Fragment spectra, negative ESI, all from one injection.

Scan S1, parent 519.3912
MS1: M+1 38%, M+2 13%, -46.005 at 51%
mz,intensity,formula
473.384,100,C27H53O6- loss of CH2O2
474.389,54,
475.387,18,
What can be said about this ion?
The ion is C28H55O8-. A better scan would help confirm this. (p = 0.92). RT = 576 s

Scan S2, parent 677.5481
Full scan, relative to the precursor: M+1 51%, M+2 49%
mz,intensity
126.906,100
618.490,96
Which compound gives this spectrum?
Likely inorganic or metal-containing ion. A better scan would help confirm this. (p = 0.78). RT = 588 s

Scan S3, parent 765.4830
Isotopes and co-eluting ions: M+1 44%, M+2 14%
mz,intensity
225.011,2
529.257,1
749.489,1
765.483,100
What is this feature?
Tentative composition C39H73O12S-. A better scan would help confirm this. RT = 579 s

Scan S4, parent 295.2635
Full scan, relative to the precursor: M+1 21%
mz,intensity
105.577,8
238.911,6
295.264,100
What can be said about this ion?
The ion is C19H35O2-. A better scan would help confirm this. RT = 584 s

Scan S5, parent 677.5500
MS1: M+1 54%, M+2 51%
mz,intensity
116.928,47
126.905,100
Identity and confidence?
Likely inorganic or metal-containing ion. A better scan would help confirm this. (p = 0.78). RT = 582 s

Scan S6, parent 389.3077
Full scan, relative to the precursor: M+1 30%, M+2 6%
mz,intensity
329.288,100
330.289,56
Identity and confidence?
The ion is C25H41O3-. A better scan would help confirm this. RT = 586 s

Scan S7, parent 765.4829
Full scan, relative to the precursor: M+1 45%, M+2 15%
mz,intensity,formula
225.005,1,C9H5O7-
529.261,1,
765.483,100,C39H73O12S- precursor
What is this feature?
A weak lead: SQDG 30:0, C39H74O12S, [M-H]-. A better scan would help confirm this. (p = 0.55). RT = 576 s

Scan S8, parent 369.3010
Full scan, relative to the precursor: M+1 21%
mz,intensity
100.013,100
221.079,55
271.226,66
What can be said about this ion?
The ion is C22H41O4-. A better scan would help confirm this. Much of the strong signal is not assigned to this ion. RT = 584 s

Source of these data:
Organism: Asparagopsis taxiformis
Mass spectrometer: Bruker timsTOF
Material: gametophyte thalli
Time: Winter
Sampling year: 2021
Sample: sample source: sample; month: 12
Data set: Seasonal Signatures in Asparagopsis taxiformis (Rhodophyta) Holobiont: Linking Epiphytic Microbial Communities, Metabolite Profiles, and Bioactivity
